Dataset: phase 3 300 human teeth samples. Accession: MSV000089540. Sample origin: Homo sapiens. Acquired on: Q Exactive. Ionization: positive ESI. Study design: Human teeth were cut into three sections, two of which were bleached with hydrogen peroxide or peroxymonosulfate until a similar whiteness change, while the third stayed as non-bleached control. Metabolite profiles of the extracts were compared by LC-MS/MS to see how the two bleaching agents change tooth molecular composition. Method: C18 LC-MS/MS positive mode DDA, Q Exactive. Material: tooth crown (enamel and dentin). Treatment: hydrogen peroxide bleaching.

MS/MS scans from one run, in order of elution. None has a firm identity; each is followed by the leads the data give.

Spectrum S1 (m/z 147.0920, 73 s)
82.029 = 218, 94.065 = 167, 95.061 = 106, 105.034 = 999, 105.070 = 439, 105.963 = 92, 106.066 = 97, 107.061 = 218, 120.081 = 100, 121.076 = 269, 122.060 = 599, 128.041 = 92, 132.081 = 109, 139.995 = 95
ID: Tentative composition C9H11N2+. This scan alone may not settle the call. Some main peaks are unassigned, so the spectrum may be mixed.

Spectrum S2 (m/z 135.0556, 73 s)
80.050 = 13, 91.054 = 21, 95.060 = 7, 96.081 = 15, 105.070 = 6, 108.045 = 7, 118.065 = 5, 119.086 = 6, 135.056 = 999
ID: Ion formula C7H7N2O+; adduct and structure open.

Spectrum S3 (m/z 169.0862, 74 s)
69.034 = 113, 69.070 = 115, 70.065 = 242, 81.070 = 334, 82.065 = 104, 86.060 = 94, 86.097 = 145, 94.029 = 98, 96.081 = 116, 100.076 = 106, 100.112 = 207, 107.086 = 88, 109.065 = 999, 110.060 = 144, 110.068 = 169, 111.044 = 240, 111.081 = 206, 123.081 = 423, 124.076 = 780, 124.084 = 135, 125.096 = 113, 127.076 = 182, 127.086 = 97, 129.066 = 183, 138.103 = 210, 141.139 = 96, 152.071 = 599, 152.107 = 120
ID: Precursor loses C2H2O to 127.076, CO2 to 125.096, CH2O2 to 123.081, C2H4O2 to 109.065. Low-mass fragments fit 129.066 C5H9N2O2+, 127.076 C7H11O2+, 124.076 C7H10NO+, 123.081 C8H11O+, 111.081 C7H11O+, 111.044 C6H7O2+, 110.060 C6H8NO+, 109.065 C7H9O+, 107.086 C8H11+, 96.081 C6H10N+, 94.029 C5H4NO+, 81.070 C6H9+, 69.070 C5H9+, 69.034 C4H5O+. No confident formula. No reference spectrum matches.

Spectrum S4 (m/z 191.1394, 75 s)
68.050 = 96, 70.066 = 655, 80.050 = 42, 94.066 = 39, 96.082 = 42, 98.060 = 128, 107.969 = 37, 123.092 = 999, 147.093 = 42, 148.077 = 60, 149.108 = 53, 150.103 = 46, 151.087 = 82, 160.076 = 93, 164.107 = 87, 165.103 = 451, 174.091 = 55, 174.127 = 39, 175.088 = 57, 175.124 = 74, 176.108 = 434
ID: Tentative composition C8H19N2O3+. This scan alone may not settle the call. Confidence 0.70.
Annotated peaks: 68.050 = C4H6N+; 70.066 = C4H8N+; 80.050 = C5H6N+; 96.082 = C6H10N+; 98.060 = C5H8NO+; 123.092 = C7H11N2+

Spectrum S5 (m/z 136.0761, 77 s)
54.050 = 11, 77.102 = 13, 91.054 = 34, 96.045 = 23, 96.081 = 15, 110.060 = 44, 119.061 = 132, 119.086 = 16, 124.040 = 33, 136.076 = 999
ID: Ion formula C8H10NO+; adduct and structure open.

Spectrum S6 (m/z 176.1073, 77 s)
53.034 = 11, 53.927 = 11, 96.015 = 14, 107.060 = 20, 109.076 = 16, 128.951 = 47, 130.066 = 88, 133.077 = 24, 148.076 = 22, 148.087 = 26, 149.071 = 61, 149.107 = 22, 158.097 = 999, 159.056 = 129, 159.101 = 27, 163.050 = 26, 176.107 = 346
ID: Ion C11H14NO+, likely [M+H]+ of C11H13NO; structure open. Confidence 0.73.
Annotated peaks: 130.066 = C9H8N+; 158.097 = C11H12N+; 176.107 = C11H14NO+ (precursor)

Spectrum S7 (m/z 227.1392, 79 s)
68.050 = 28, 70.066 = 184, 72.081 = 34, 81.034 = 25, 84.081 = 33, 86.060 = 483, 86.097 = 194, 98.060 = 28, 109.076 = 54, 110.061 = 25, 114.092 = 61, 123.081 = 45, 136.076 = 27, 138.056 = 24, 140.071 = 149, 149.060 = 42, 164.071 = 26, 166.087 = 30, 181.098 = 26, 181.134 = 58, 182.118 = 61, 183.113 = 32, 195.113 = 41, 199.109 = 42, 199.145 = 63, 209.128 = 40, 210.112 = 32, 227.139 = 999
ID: [M+H]+ of C11H18N2O3; a weak lead is cyclo(L-Leu-L-4-Hyp), CC(C)CC1NC(=O)C2CC(O)CN2C1=O or something close to it. Likely class: Carboxylic acids and derivatives. Confidence 0.56.
Candidates for C11H18N2O3 [M+H]+, with the chance of each: cyclo(L-Leu-L-4-Hyp), CC(C)CC1NC(=O)C2CC(O)CN2C1=O: 0.19; CC(C)CC1NC(=O)C2C(O)CCN2C1=O: 0.09; CCC(C)C1NC(=O)C2CC(O)CN2C1=O: 0.04; none of these: 0.68
Annotated peaks: 68.050 = C4H6N+; 70.066 = C4H8N+; 72.081 = C4H10N+; 81.034 = C5H5O+; 84.081 = C5H10N+; 86.060 = C4H8NO+; 86.097 = C5H12N+; 98.060 = C5H8NO+; 109.076 = C6H9N2+; 110.061 = C6H8NO+; 114.092 = C6H12NO+; 123.081 = C8H11O+; 136.076 = C8H10NO+; 138.056 = C7H8NO2+; 140.071 = C7H10NO2+; 149.060 = C9H9O2+; 164.071 = C9H10NO2+; 166.087 = C9H12NO2+; 181.098 = C9H13N2O2+; 181.134 = C10H17N2O+; 182.118 = C10H16NO2+; 183.113 = C9H15N2O2+; 195.113 = C10H15N2O2+; 199.109 = C9H15N2O3+; 199.145 = C10H19N2O2+; 210.112 = C11H16NO3+; 227.139 = C11H19N2O3+ (precursor)

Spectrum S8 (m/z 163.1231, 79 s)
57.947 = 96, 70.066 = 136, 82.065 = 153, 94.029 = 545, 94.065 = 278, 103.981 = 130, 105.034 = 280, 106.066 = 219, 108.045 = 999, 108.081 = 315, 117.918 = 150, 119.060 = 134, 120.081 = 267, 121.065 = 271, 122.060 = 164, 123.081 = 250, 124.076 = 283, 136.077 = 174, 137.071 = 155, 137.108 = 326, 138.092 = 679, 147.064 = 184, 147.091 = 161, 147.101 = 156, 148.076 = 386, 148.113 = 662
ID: Ion formula C10H15N2+; adduct and structure open. This scan alone may not settle the call. Some main peaks are unassigned, so the spectrum may be mixed.

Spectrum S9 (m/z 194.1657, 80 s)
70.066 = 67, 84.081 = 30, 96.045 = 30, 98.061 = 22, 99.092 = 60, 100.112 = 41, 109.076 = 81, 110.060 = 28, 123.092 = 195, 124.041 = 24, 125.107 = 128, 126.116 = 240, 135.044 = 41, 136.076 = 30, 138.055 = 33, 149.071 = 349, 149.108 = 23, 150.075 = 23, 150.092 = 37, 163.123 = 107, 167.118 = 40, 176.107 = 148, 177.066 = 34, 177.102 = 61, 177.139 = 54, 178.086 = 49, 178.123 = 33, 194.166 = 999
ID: Tentative composition C11H20N3+. This ion alone may not settle the call. Confidence 0.82.
Annotated peaks: 70.066 = C4H8N+; 84.081 = C5H10N+; 99.092 = C5H11N2+; 100.112 = C6H14N+; 109.076 = C6H9N2+; 123.092 = C7H11N2+; 125.107 = C7H13N2+; 149.108 = C9H13N2+; 163.123 = C10H15N2+; 177.139 = C11H17N2+; 194.166 = C11H20N3+ (precursor)

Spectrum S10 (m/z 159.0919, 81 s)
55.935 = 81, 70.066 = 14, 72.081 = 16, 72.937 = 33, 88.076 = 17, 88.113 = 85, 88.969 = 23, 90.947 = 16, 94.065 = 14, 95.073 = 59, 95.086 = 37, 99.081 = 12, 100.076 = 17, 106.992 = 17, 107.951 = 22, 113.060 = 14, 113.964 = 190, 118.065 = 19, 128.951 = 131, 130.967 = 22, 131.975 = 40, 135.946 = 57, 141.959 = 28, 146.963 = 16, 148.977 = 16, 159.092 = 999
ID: Ion formula C10H11N2+; adduct and structure open. This scan alone may not settle the call.

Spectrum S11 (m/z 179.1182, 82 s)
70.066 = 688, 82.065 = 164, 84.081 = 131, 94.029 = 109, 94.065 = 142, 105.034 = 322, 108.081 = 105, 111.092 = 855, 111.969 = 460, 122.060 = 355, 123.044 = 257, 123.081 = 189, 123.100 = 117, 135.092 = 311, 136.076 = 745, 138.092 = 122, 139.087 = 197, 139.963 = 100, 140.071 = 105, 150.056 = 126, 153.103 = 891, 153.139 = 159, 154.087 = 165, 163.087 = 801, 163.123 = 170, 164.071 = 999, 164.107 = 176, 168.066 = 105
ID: Tentative composition C10H15N2O+. Confidence 0.75.
Annotated peaks: 70.066 = C4H8N+; 82.065 = C5H8N+; 84.081 = C5H10N+; 94.029 = C5H4NO+; 94.065 = C6H8N+; 105.034 = C7H5O+; 108.081 = C7H10N+; 111.092 = C6H11N2+; 122.060 = C7H8NO+; 123.081 = C8H11O+; 135.092 = C8H11N2+; 136.076 = C8H10NO+; 138.092 = C8H12NO+; 139.087 = C7H11N2O+; 153.103 = C8H13N2O+; 163.087 = C9H11N2O+

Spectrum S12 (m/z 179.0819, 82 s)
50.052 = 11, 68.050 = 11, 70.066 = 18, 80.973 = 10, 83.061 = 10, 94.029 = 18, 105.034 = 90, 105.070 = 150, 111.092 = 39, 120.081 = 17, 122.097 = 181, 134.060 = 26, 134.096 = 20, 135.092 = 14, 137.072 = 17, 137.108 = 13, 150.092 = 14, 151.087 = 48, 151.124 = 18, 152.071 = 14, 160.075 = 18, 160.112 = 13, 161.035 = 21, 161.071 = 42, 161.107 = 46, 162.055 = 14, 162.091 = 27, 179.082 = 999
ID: Tentative composition C9H11N2O2+. Confidence 0.82.
Annotated peaks: 68.050 = C4H6N+; 70.066 = C4H8N+; 83.061 = C4H7N2+; 94.029 = C5H4NO+; 105.034 = C7H5O+; 105.070 = C8H9+; 120.081 = C8H10N+; 134.060 = C8H8NO+; 135.092 = C8H11N2+; 137.072 = C7H9N2O+; 151.087 = C8H11N2O+; 152.071 = C8H10NO2+; 161.071 = C9H9N2O+; 162.055 = C9H8NO2+; 179.082 = C9H11N2O2+ (precursor)

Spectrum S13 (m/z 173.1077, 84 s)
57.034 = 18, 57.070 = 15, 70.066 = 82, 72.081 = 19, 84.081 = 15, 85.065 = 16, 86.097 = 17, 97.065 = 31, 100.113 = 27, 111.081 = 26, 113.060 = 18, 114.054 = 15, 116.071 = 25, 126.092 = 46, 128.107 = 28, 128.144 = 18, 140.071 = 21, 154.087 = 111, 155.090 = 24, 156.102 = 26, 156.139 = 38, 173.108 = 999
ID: Tentative composition C11H13N2+. This ion alone may not settle the call.

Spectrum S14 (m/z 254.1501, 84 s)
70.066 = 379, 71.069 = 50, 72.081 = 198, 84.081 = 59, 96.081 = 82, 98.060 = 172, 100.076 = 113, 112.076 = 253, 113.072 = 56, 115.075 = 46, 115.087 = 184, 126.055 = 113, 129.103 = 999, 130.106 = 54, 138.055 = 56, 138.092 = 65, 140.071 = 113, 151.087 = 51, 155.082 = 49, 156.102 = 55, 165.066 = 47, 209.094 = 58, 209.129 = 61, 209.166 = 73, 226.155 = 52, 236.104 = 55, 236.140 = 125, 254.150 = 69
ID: Tentative composition C12H20N3O3+. This scan alone may not settle the call. Confidence 0.74.
Annotated peaks: 70.066 = C4H8N+; 72.081 = C4H10N+; 84.081 = C5H10N+; 96.081 = C6H10N+; 98.060 = C5H8NO+; 100.076 = C5H10NO+; 112.076 = C6H10NO+; 113.072 = C5H9N2O+; 115.075 = C6H11O2+; 115.087 = C5H11N2O+; 126.055 = C6H8NO2+; 129.103 = C6H13N2O+; 138.055 = C7H8NO2+; 138.092 = C8H12NO+; 140.071 = C7H10NO2+; 151.087 = C8H11N2O+; 155.082 = C7H11N2O2+; 156.102 = C8H14NO2+; 165.066 = C8H9N2O2+; 209.129 = C11H17N2O2+; 226.155 = C11H20N3O2+; 236.140 = C12H18N3O2+; 254.150 = C12H20N3O3+ (precursor)

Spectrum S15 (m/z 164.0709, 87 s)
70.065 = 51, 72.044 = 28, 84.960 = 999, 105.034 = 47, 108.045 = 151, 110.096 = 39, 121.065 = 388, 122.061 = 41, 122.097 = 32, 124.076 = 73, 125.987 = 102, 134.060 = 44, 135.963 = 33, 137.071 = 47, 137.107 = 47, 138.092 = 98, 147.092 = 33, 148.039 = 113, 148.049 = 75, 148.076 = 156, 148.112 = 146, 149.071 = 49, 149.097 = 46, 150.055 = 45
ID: Tentative composition C9H10NO2+. Some main peaks are unassigned, so the spectrum may be mixed.
